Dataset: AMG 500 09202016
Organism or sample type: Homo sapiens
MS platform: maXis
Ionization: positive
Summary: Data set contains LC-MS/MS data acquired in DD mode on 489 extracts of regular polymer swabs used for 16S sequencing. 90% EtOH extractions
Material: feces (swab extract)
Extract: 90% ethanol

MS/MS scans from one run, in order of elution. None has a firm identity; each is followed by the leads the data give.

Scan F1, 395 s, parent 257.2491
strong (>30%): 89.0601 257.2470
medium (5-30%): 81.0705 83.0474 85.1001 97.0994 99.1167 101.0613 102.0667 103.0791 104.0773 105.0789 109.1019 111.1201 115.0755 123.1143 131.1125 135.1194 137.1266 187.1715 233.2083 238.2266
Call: Best ion formula, uncertain: C16H33O2+.

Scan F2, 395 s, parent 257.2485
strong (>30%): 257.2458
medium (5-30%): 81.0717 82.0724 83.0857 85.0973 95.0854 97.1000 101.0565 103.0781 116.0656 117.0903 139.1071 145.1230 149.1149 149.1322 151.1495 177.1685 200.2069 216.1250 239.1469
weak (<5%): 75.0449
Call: Likely formula C16H32O2 ([M+H]+, ion C16H33O2+).

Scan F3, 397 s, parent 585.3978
strong (>30%): 585.3973 [C30H58NaO9+ precursor]
medium (5-30%): 319.1366 527.3922
weak (<5%): 149.1341 275.1119 [C12H19O7+] 301.1258 312.2936 320.1353 528.3931
Call: Likely CCCCCCCCCCCCCCCCCC(=O)OCCOCCOCCOCCOCCOCC(=O)O or a close isomer (C30H58O9, [M+Na]+). Likely class: Carboxylic acids and derivatives.
Structure candidates for C30H58O9 [M+Na]+, most likely first: CCCCCCCCCCCCCCCCCC(=O)OCCOCCOCCOCCOCCOCC(=O)O (0.71); none of these (0.29)

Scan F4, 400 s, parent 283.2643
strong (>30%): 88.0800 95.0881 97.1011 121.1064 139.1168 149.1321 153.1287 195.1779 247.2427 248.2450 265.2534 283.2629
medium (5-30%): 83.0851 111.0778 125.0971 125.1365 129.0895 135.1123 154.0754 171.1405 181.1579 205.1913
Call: Ion formula C18H35O2+; adduct and structure open. May be an in-source fragment. Much of the strong signal is not assigned to this ion.

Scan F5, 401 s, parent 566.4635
strong (>30%): 311.2958 [C20H39O2+]
medium (5-30%): 312.2991 549.4362 [C30H61O8+ (loss of NH3)]
weak (<5%): 89.0596 133.0867 566.4656 [C30H64NO8+ precursor]
Call: Likely CCCCCCCCCCCCCCCCCC(=O)OCCOCCOCCOCCOCCOCCO or a close isomer (C30H60O8, [M+NH4]+). Likely class: Fatty Acyls.
Structure candidates for C30H60O8 [M+NH4]+, most likely first: CCCCCCCCCCCCCCCCCC(=O)OCCOCCOCCOCCOCCOCCO (0.72); none of these (0.28)

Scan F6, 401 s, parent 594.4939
strong (>30%): 311.2950 [C20H39O2+] 594.4940 [C32H68NO8+ precursor]
medium (5-30%): 89.0594 312.2973 549.4355 [C30H61O8+ (loss of C2H7N)]
weak (<5%): 95.0841 133.0860 592.4274
Call: Tentatively CCCCCCCCCCCCCCCCCC(=O)OCCOCCOCCOCCOCCOCCOCC or a related isomer (C32H64O8, [M+NH4]+). Likely class: Fatty Acyls.
Structure candidates for C32H64O8 [M+NH4]+, most likely first: CCCCCCCCCCCCCCCCCC(=O)OCCOCCOCCOCCOCCOCCOCC (0.61); CCCCCCCCC=CCCCCCCCCOCCOCCOCCOCCOCCOCCOCCO (0.05); none of these (0.34)

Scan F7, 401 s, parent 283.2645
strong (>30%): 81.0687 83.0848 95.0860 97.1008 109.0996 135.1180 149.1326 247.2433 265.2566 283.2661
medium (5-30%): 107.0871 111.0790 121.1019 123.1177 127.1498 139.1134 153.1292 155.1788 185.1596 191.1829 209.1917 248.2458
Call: Mass differences fit 2 H2O to 247.2433. By mass alone: 155.1788 C11H23+, 123.1177 C9H15+, 97.1008 C7H13+, 95.0860 C7H11+, 83.0848 C6H11+. No confident formula. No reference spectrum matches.

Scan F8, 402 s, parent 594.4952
strong (>30%): 311.2954 [C20H39O2+] 594.4937 [C32H68NO8+ precursor]
medium (5-30%): 133.0861 177.1111 312.2995 549.4344 [C30H61O8+ (loss of C2H7N)]
weak (<5%): 87.0435 89.0591 281.2311 313.2960 531.3636 591.3860 592.4019 592.4231
Call: Tentatively CCCCCCCCCCCCCCCCCC(=O)OCCOCCOCCOCCOCCOCCOCC or a related isomer (C32H64O8, [M+NH4]+).
Structure candidates for C32H64O8 [M+NH4]+, most likely first: CCCCCCCCCCCCCCCCCC(=O)OCCOCCOCCOCCOCCOCCOCC (0.59); CCCCCCCCC=CCCCCCCCCOCCOCCOCCOCCOCCOCCOCCO (0.05); none of these (0.36)

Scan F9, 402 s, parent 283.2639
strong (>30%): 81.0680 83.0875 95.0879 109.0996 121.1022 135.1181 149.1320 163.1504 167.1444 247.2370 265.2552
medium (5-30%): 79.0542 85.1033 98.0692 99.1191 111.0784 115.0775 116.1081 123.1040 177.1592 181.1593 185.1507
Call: Ion formula C18H35O2+; adduct and structure open. This scan alone may not settle the call. Much of the strong signal is not assigned to this ion.

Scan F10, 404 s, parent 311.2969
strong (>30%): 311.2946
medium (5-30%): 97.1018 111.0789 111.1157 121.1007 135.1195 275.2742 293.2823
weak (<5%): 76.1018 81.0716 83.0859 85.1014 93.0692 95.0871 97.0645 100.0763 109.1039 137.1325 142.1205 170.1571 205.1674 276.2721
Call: Mass differences fit 2 H2O to 275.2742. By mass alone: 111.1157 C8H15+, 100.0763 C5H10NO+, 97.1018 C7H13+, 93.0692 C7H9+, 85.1014 C6H13+, 83.0859 C6H11+. No confident formula. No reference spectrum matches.

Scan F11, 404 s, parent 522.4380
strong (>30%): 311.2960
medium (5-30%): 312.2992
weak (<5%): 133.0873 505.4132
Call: Ion formula C28H60NO7+; adduct and structure open. Much of the strong signal is not assigned to this ion.

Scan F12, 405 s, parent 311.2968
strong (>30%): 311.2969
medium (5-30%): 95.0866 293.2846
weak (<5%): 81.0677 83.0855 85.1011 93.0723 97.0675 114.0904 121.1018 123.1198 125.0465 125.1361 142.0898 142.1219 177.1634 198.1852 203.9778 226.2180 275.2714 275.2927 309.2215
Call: Mass differences fit H2O to 293.2846. By mass alone: 85.1011 C6H13+, 83.0855 C6H11+. No confident formula. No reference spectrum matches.

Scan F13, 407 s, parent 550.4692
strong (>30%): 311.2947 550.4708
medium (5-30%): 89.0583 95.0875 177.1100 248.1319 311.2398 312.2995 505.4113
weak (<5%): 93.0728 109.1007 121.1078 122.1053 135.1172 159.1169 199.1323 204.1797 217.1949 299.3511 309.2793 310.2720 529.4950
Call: Ion formula C30H64NO7+; adduct and structure open. This scan alone may not settle the call. Much of the strong signal is not assigned to this ion.

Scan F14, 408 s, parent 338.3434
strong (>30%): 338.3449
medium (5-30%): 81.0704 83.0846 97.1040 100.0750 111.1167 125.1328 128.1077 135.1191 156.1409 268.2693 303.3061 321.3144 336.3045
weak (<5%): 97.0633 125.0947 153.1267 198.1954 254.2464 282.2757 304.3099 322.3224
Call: Mass differences fit H2O + NH3 to 303.3061. Formula candidates: C22H44NO+, score 0.56. The first would be C22H43NO as [M+H]+. If C22H44NO+: fragment formulas: 321.3144 C22H41O+, 303.3061 C22H39+, 254.2464 C16H32NO+, 153.1267 C10H17O+, 128.1077 C7H14NO+, 125.1328 C9H17+, 111.1167 C8H15+, 100.0750 C5H10NO+, 83.0846 C6H11+, 81.0704 C6H9+. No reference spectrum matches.

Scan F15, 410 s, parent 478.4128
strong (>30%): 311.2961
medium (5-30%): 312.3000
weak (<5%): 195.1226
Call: Ion formula C26H56NO6+; adduct and structure open. Much of the strong signal is not assigned to this ion.

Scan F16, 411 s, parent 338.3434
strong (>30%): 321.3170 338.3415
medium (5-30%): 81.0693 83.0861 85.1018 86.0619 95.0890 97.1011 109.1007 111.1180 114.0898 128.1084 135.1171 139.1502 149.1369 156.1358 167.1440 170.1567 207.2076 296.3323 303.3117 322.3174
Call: Best ion formula, uncertain: C22H44NO+. This scan alone may not settle the call.

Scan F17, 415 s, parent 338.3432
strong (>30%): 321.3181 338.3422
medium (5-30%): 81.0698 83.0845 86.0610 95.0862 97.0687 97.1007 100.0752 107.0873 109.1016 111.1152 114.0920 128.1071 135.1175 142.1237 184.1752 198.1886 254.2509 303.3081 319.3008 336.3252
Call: Best ion formula, uncertain: C22H44NO+.

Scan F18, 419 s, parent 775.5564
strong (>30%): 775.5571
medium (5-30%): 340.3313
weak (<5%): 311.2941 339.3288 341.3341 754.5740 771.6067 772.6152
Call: Likely formula C40H80O12 ([M+Na]+, ion C40H80NaO12+).

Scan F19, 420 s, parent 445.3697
strong (>30%): 165.0917 [C10H13O2+] 427.3560 [C29H47O2+ (loss of H2O)] 428.3647 [C29H48O2+•]
medium (5-30%): 83.0866 97.1014 [C7H13+] 136.0905 149.0984 164.0848 166.0960 189.0924 191.1072 [C12H15O2+] 205.1225 [C13H17O2+] 345.2769 [C23H37O2+ (loss of C6H12O)] 429.3651
weak (<5%): 107.0862 109.1036 122.0723 123.1155 151.0748 [C9H11O2+] 247.1765 301.2154 399.3370
Call: Likely formula C29H48O3 ([M+H]+, ion C29H49O3+). Likely class: Prenol lipids.
Structure candidates for C29H48O3 [M+H]+, most likely first: Cc1c(C)c2c(c(C)c1O)CC(=O)C(C)(CCCC(C)CCCC(C)CCCC(C)C)O2 (0.04); Cc1c(C)c2c(c(C)c1O)CCC(C)(CCCC(C)CCCC(C)CCCC(C)C=O)O2 (in silico) (0.03); Cc1c(C)c2c(c(C)c1O)CCC(C)(CCCC(C)CCCC(C)CCCC1(C)CO1)O2 (in silico) (0.03); none of these (0.90)

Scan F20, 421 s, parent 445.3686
strong (>30%): 165.0913 [C10H13O2+] 427.3549 [C29H47O2+ (loss of H2O)] 428.3634 [C29H48O2+•]
medium (5-30%): 83.0855 [C6H11+] 97.1008 [C7H13+] 119.0880 137.0960 [C9H13O+] 149.0975 163.1128 164.0832 [C10H12O2+•] 166.0951 175.1121 [C12H15O+] 177.0931 189.0901 [C12H13O2+] 191.1091 203.1089 205.1223 [C13H17O2+] 345.2838 429.3658
weak (<5%): 93.0710 121.0675 203.1449
Call: Likely formula C29H48O3 ([M+H]+, ion C29H49O3+).
Structure candidates for C29H48O3 [M+H]+, most likely first: Cc1c(C)c2c(c(C)c1O)CC(=O)C(C)(CCCC(C)CCCC(C)CCCC(C)C)O2 (0.04); Cc1c(C)c2c(c(C)c1O)CCC(C)(CCCC(C)CCCC(C)CCCC(C)C=O)O2 (in silico) (0.03); Cc1c(C)c2c(c(C)c1O)CCC(C)(CCCC(C)CCCC(C)CCCC1(C)CO1)O2 (in silico) (0.03); none of these (0.90)

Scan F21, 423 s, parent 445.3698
strong (>30%): 165.0906 [C10H13O2+] 427.3571 [C29H47O2+ (loss of H2O)] 428.3645 [C29H48O2+•]
medium (5-30%): 81.0699 [C6H9+] 83.0852 [C6H11+] 97.1001 [C7H13+] 111.1143 123.1173 [C9H15+] 149.1028 151.0732 162.0699 163.1103 164.0821 [C10H12O2+•] 166.0954 177.0914 [C11H13O2+] 189.0984 205.1231 [C13H17O2+] 207.2092 [C15H27+] 231.1375 [C15H19O2+] 244.1682 301.2235 429.3630
Call: Likely formula C29H48O3 ([M+H]+, ion C29H49O3+).
Structure candidates for C29H48O3 [M+H]+, most likely first: Cc1c(C)c2c(c(C)c1O)CC(=O)C(C)(CCCC(C)CCCC(C)CCCC(C)C)O2 (0.04); Cc1c(C)c2c(c(C)c1O)CCC(C)(CCCC(C)CCCC(C)CCCC(C)C=O)O2 (in silico) (0.03); Cc1c(C)c2c(c(C)c1O)CCC(C)(CCCC(C)CCCC(C)CCCC1(C)CO1)O2 (in silico) (0.03); none of these (0.90)

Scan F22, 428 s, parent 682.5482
strong (>30%): 339.3265 [C22H43O2+]
medium (5-30%): 340.3313 538.5213 [C34H68NO3+ (loss of C2H8O7)] 665.5215 [C36H73O10+ (loss of NH3)] 679.4754 682.5486 [C36H76NO10+ precursor]
weak (<5%): 89.0597 133.0868 177.1134 539.5186 666.5287 680.4818
Call: Likely formula C36H72O10 ([M+NH4]+, ion C36H76NO10+).
Structure candidates for C36H72O10 [M+NH4]+, most likely first: CCCCCCCCCCCCCCCCCCCC(=O)OCCOCCOCCOCCOCCOCCOCCOCCO (in silico) (0.18); CCCCCCCCC=CCCCCCCCCOCCOCCOCCOCCOCCOCCOCCOCCOCCO (0.05); none of these (0.77)
